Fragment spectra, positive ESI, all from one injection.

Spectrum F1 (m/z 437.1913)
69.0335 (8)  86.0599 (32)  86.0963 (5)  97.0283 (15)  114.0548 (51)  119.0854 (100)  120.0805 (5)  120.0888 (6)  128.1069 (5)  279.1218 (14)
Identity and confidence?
Tentative formulas, best first: C21H29N2O8+, score 0.68. Top candidate: [M+H]+ of C21H28N2O8. Under C21H29N2O8+: main product ions: 279.1218 C15H19O5+, 128.1069 C7H14NO+, 120.0805 C8H10N+, 119.0854 C9H11+, 114.0548 C5H8NO2+, 97.0283 C5H5O2+, 86.0963 C5H12N+, 86.0599 C4H8NO+, 69.0335 C4H5O+. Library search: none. Retention 237 s.

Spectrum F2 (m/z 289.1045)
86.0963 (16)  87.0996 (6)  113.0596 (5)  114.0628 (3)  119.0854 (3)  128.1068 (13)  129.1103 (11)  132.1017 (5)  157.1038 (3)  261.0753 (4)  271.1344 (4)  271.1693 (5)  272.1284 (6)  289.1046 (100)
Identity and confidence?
By mass alone: 132.1017 C6H14NO2+, 128.1068 C7H14NO+, 119.0854 C9H11+, 113.0596 C6H9O2+, 86.0963 C5H12N+. Often a marker: 86.0963 (leucine or isoleucine immonium); isomers are possible. No confident formula. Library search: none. Retention 241 s.

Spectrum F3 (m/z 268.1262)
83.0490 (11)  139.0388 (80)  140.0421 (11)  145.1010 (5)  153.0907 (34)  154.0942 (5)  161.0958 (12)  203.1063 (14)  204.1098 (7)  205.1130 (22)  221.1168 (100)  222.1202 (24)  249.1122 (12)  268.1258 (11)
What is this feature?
By mass alone: 83.0490 C5H7O+. No confident formula. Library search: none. Retention 250 s.

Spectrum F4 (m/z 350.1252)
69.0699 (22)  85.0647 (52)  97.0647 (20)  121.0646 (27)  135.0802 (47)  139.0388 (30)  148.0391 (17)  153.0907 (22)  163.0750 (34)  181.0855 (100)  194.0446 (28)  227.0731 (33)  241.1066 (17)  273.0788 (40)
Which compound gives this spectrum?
C14H24NO7S+; most likely C14H20O7S as [M+NH4]+. No structure assigned. Retention 240 s.
Fragment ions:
- m/z 69.0699 C5H9+
- m/z 85.0647 C5H9O+
- m/z 97.0647 C6H9O+
- m/z 121.0646 C8H9O+
- m/z 135.0802 C9H11O+
- m/z 139.0388 C7H7O3+
- m/z 153.0907 C9H13O2+
- m/z 163.0750 C10H11O2+
- m/z 181.0855 C10H13O3+
- m/z 227.0731 C11H15O3S+
- m/z 241.1066 C12H17O5+
- m/z 273.0788 C12H17O5S+ loss of C2H7NO2

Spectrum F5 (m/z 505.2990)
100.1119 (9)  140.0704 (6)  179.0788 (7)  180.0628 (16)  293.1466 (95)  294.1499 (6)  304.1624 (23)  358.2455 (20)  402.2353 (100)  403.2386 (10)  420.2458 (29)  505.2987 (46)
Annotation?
C24H42N4NaO6+; most likely C24H42N4O6 as [M+Na]+. No structure assigned. Retention 240 s.
Candidates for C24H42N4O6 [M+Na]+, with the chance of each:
- CCC(C)C(NC(=O)C1CCCN1C(C)=O)C(=O)N(C)C(C(=O)N(C)C(C)C(=O)O)C(C)CC (in silico) (13%)
- none of these (87%)
Fragment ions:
- m/z 100.1119 C6H14N+
- m/z 140.0704 C7H10NO2+
- m/z 179.0788 C7H12N2NaO2+
- m/z 180.0628 C7H11NNaO3+
- m/z 293.1466 C13H22N2NaO4+
- m/z 304.1624 C14H23N3NaO3+
- m/z 358.2455 C19H33N3NaO2+
- m/z 402.2353 C20H33N3NaO4+
- m/z 420.2458 C20H35N3NaO5+ loss of C4H7NO
- m/z 505.2987 precursor

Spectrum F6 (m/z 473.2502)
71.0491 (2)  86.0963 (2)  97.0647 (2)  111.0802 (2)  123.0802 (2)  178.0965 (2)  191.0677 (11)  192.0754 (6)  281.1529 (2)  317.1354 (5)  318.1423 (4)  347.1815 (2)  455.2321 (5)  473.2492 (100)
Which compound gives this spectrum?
By mass alone: 123.0802 C8H11O+, 111.0802 C7H11O+, 97.0647 C6H9O+, 86.0963 C5H12N+, 71.0491 C4H7O+. Often a marker: 86.0963 (leucine or isoleucine immonium); isomers are possible. No confident formula. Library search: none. Retention 253 s.

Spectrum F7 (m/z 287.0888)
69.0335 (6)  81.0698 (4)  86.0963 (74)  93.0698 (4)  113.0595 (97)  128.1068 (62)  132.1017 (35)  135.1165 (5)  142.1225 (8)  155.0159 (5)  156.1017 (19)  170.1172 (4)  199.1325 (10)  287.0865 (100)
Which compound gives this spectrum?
By mass alone: 156.1017 C8H14NO2+, 142.1225 C8H16NO+, 135.1165 C10H15+, 132.1017 C6H14NO2+, 128.1068 C7H14NO+, 113.0595 C6H9O2+, 86.0963 C5H12N+, 69.0335 C4H5O+. Often a marker: 86.0963 (leucine or isoleucine immonium); isomers are possible. No confident formula. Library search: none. Retention 247 s.

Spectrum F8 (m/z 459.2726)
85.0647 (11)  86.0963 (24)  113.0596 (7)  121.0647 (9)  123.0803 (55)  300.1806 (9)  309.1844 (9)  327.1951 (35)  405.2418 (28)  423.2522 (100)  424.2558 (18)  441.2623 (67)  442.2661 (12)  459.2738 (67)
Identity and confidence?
Mass differences fit H2O to 441.2623, 2 H2O to 423.2522, 3 H2O to 405.2418. By mass alone: 123.0803 C8H11O+, 121.0647 C8H9O+, 113.0596 C6H9O2+, 86.0963 C5H12N+, 85.0647 C5H9O+. Often a marker: 86.0963 (leucine or isoleucine immonium); isomers are possible. No confident formula. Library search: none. Retention 241 s.

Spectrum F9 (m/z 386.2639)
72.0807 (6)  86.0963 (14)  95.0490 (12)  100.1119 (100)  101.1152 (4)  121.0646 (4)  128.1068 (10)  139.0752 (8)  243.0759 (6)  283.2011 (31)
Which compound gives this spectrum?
C19H36N3O5+; most likely C19H35N3O5 as [M+H]+. No structure assigned. Retention 240 s.
Fragment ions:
- m/z 72.0807 C4H10N+
- m/z 86.0963 C5H12N+
- m/z 95.0490 C6H7O+
- m/z 100.1119 C6H14N+
- m/z 121.0646 C8H9O+
- m/z 128.1068 C7H14NO+
- m/z 139.0752 C8H11O2+
- m/z 283.2011 C15H27N2O3+

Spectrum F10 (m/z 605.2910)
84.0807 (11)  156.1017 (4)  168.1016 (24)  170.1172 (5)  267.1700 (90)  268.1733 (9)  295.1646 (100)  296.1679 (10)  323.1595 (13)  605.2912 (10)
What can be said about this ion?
By mass alone: 84.0807 C5H10N+. No confident formula. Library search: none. Retention 254 s.

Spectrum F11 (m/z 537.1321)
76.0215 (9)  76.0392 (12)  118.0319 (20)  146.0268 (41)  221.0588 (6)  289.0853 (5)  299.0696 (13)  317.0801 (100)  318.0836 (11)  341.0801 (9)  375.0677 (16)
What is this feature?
Best ion formula, uncertain: C27H25N2O8S+. Retention 249 s.
Fragment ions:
- m/z 76.0215 C2H6NS+
- m/z 76.0392 C2H6NO2+
- m/z 118.0319 C4H8NOS+
- m/z 146.0268 C5H8NO2S+
- m/z 375.0677 C22H15O4S+

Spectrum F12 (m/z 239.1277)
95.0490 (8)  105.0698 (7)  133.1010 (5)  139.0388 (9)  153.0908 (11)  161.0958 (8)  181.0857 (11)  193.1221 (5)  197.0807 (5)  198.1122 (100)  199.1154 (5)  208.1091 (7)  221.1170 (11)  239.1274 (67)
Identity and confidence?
C13H19O4+; most likely C13H18O4 as [M+H]+. No structure assigned. Much of the strong signal is not assigned to this ion. Retention 242 s.

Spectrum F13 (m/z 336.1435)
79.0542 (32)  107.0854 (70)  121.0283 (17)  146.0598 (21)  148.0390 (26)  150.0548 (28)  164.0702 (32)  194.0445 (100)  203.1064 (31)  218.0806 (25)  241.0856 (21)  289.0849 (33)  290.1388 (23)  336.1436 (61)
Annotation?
Best ion formula, uncertain: C17H22NO6+. Retention 239 s.
Fragment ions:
- m/z 79.0542 C6H7+
- m/z 107.0854 C8H11+
- m/z 121.0283 C7H5O2+
- m/z 146.0598 C9H8NO+
- m/z 148.0390 C8H6NO2+
- m/z 150.0548 C8H8NO2+
- m/z 164.0702 C9H10NO2+
- m/z 194.0445 C9H8NO4+
- m/z 203.1064 C13H15O2+
- m/z 218.0806 C12H12NO3+
- m/z 241.0856 C15H13O3+ loss of C2H9NO3
- m/z 290.1388 C16H20NO4+ loss of CH2O2
- m/z 336.1436 precursor

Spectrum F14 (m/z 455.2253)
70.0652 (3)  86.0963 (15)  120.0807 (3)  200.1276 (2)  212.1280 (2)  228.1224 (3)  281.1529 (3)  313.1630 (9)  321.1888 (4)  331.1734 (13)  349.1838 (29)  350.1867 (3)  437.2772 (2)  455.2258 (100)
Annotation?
C22H32N4NaO5+; most likely C22H32N4O5 as [M+Na]+. No structure assigned. A better scan would help confirm this. Retention 250 s.
Candidates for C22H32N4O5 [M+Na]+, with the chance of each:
- CC(C)CC1NC(=O)C(C)N(C)C(=O)CNC(=O)C(C(O)c2ccccc2)N(C)C1=O (37%)
- none of these (63%)
Fragment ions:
- m/z 70.0652 C4H8N+
- m/z 86.0963 C5H12N+
- m/z 120.0807 C8H10N+
- m/z 200.1276 C10H18NO3+
- m/z 212.1280 C11H18NO3+
- m/z 228.1224 C11H18NO4+
- m/z 281.1529 C19H21O2+
- m/z 313.1630 C15H22N4NaO2+
- m/z 321.1888 C14H26N4NaO3+
- m/z 331.1734 C15H24N4NaO3+
- m/z 349.1838 C15H26N4NaO4+
- m/z 455.2258 precursor

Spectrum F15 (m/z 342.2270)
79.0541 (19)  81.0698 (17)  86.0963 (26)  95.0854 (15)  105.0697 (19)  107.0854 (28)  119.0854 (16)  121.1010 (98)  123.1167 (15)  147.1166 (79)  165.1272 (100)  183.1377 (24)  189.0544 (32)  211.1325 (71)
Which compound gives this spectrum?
C18H32NO5+; most likely C18H31NO5 as [M+H]+. No structure assigned. Class: Carboxylic acids and derivatives. Retention 245 s.
Fragment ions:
- m/z 79.0541 C6H7+
- m/z 81.0698 C6H9+
- m/z 86.0963 C5H12N+
- m/z 95.0854 C7H11+
- m/z 105.0697 C8H9+
- m/z 107.0854 C8H11+
- m/z 119.0854 C9H11+
- m/z 121.1010 C9H13+
- m/z 123.1167 C9H15+
- m/z 147.1166 C11H15+
- m/z 165.1272 C11H17O+
- m/z 183.1377 C11H19O2+
- m/z 211.1325 C12H19O3+

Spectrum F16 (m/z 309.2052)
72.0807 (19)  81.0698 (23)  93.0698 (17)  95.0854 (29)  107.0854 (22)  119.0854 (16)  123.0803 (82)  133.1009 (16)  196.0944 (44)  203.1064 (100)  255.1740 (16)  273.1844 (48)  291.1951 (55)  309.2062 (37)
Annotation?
Mass differences fit H2O to 291.1951, 2 H2O to 273.1844, 3 H2O to 255.1740. By mass alone: 133.1009 C10H13+, 123.0803 C8H11O+, 119.0854 C9H11+, 107.0854 C8H11+, 95.0854 C7H11+, 93.0698 C7H9+, 81.0698 C6H9+, 72.0807 C4H10N+. No confident formula. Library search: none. Retention 246 s.

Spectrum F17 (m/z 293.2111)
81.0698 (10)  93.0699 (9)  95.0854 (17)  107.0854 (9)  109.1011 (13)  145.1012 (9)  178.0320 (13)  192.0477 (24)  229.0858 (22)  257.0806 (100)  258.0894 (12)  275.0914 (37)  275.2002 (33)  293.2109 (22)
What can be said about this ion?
Composition C18H29O3+; not identified further. Much of the strong signal is not assigned to this ion. Retention 244 s.

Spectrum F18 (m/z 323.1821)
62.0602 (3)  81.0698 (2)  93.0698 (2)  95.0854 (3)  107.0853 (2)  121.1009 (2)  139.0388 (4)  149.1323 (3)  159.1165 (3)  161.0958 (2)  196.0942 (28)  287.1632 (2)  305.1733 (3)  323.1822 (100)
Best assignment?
Best ion formula, uncertain: C16H28NaO5+. This ion alone may not settle the call. Retention 242 s.

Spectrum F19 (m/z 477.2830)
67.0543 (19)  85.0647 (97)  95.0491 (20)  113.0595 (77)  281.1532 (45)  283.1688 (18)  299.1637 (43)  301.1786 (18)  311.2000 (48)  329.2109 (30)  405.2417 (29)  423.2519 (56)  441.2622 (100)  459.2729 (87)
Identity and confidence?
C27H41O7+; most likely C27H40O7 as [M+H]+. No structure assigned. Retention 254 s.
Fragment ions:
- m/z 67.0543 C5H7+
- m/z 85.0647 C5H9O+
- m/z 95.0491 C6H7O+
- m/z 113.0595 C6H9O2+
- m/z 283.1688 C19H23O2+
- m/z 299.1637 C19H23O3+
- m/z 301.1786 C19H25O3+
- m/z 311.2000 C21H27O2+
- m/z 329.2109 C21H29O3+
- m/z 405.2417 C27H33O3+ loss of H8O4
- m/z 423.2519 C27H35O4+ loss of 3 H2O
- m/z 441.2622 C27H37O5+ loss of 2 H2O
- m/z 459.2729 C27H39O6+ loss of H2O

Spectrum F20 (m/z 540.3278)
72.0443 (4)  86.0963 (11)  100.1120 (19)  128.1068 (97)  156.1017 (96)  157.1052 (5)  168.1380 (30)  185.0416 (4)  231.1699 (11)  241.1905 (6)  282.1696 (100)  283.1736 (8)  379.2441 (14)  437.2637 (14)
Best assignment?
By mass alone: 168.1380 C10H18NO+, 156.1017 C8H14NO2+, 128.1068 C7H14NO+, 100.1120 C6H14N+, 86.0963 C5H12N+. Tentative formulas, best first: C27H46N3O8+, score 0.20. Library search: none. Retention 243 s.

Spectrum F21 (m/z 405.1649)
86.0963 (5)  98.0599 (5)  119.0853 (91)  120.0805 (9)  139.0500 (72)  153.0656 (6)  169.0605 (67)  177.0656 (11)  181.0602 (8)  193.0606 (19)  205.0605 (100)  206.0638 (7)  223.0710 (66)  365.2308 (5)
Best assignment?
Best ion formula, uncertain: C20H25N2O7+. A better scan would help confirm this. Retention 248 s.
Fragment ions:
- m/z 86.0963 C5H12N+
- m/z 98.0599 C5H8NO+
- m/z 119.0853 C9H11+
- m/z 120.0805 C8H10N+
- m/z 139.0500 C6H7N2O2+
- m/z 153.0656 C7H9N2O2+
- m/z 169.0605 C7H9N2O3+
- m/z 177.0656 C9H9N2O2+
- m/z 181.0602 C8H9N2O3+
- m/z 193.0606 C9H9N2O3+
- m/z 205.0605 C10H9N2O3+
- m/z 223.0710 C10H11N2O4+

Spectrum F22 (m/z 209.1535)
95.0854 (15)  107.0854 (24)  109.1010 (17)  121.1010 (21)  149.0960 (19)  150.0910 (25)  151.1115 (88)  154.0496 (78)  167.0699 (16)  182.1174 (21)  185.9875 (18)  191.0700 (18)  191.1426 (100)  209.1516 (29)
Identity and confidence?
C13H21O2+; most likely C13H20O2 as [M+H]+. No structure assigned. Retention 249 s.
Candidates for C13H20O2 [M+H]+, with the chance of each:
- CC(=O)C=CC12OC1(C)CCCC2(C)C (10%)
- 3,3,5-trimethyl-4-[(E)-3-oxobut-1-enyl]cyclohexan-1-one, CC(=O)C=CC1C(C)CC(=O)CC1(C)C (6%)
- none of these (84%)
Fragment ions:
- m/z 95.0854 C7H11+
- m/z 107.0854 C8H11+
- m/z 109.1010 C8H13+
- m/z 121.1010 C9H13+ loss of C4H8O2
- m/z 149.0960 C10H13O+ loss of C3H8O
- m/z 151.1115 C10H15O+ loss of C3H6O
- m/z 191.1426 C13H19O+ loss of H2O
- m/z 209.1516 precursor

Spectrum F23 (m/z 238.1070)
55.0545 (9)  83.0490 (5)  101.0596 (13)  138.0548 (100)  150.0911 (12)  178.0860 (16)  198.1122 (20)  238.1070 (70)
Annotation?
C12H16NO4+; most likely C12H16NO4 as [M]+. No structure assigned. Retention 244 s.
Candidates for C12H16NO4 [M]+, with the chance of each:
- COC(=O)c1ccc[n+](CCCCC(=O)O)c1 (in silico) (12%)
- none of these (88%)
Fragment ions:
- m/z 55.0545 C4H7+
- m/z 83.0490 C5H7O+
- m/z 101.0596 C5H9O2+
- m/z 138.0548 C7H8NO2+
- m/z 150.0911 C9H12NO+ loss of C3H4O3
- m/z 178.0860 C10H12NO2+ loss of C2H4O2
- m/z 238.1070 precursor

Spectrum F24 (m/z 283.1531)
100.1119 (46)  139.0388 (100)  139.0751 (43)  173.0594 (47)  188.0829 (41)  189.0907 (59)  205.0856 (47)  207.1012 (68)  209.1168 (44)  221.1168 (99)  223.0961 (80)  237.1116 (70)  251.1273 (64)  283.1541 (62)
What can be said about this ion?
Reads as calcium adduct ion (CaC9H27N2O5+). Retention 253 s.

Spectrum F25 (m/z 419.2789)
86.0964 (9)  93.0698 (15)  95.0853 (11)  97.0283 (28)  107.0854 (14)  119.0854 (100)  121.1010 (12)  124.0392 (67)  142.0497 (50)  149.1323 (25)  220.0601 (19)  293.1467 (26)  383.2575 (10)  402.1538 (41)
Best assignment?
Best ion formula, uncertain: C25H39O5+. Retention 244 s.
Fragment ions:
- m/z 93.0698 C7H9+
- m/z 95.0853 C7H11+
- m/z 97.0283 C5H5O2+
- m/z 107.0854 C8H11+
- m/z 119.0854 C9H11+
- m/z 121.1010 C9H13+
- m/z 149.1323 C11H17+
- m/z 383.2575 C25H35O3+ loss of 2 H2O

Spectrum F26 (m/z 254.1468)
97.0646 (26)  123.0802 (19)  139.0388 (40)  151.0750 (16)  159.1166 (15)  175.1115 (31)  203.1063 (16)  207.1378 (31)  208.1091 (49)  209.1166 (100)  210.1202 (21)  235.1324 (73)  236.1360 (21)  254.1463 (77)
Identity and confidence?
By mass alone: 97.0646 C6H9O+. No confident formula. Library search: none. Retention 256 s.

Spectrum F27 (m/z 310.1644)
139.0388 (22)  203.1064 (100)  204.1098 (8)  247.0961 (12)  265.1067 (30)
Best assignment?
C16H24NO5+; most likely C16H20O5 as [M+NH4]+. No structure assigned. Retention 254 s.
Fragment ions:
- m/z 139.0388 C7H7O3+
- m/z 203.1064 C13H15O2+
- m/z 247.0961 C14H15O4+ loss of C2H9NO
- m/z 265.1067 C14H17O5+ loss of C2H7N

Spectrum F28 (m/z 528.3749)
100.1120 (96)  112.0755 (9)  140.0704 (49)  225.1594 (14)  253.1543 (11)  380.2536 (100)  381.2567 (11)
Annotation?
Best ion formula, uncertain: C26H50N5O6+. Retention 240 s.
Fragment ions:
- m/z 100.1120 C6H14N+
- m/z 112.0755 C6H10NO+
- m/z 140.0704 C7H10NO2+
- m/z 225.1594 C12H21N2O2+
- m/z 253.1543 C13H21N2O3+
- m/z 380.2536 C20H34N3O4+

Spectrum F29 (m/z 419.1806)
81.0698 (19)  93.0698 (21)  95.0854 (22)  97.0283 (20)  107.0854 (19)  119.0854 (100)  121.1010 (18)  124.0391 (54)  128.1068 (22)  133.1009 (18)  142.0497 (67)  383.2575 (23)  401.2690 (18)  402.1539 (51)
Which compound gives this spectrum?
Mass differences fit NH3 to 402.1539. Tentative formulas, best first: C21H27N2O7+, score 0.84. Under C21H27N2O7+: peaks explained: 402.1539 C21H24NO7+, 142.0497 C6H8NO3+, 133.1009 C10H13+, 128.1068 C7H14NO+, 124.0391 C6H6NO2+, 121.1010 C9H13+, 119.0854 C9H11+, 107.0854 C8H11+, 97.0283 C5H5O2+, 95.0854 C7H11+, 93.0698 C7H9+, 81.0698 C6H9+. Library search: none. Retention 250 s.

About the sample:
Sample origin: Alternaria
Acquired on: Q Exactive
Sample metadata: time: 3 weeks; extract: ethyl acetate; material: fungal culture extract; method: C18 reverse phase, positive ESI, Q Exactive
Title: Chemical and Genetic Fungal Diversity
Accession: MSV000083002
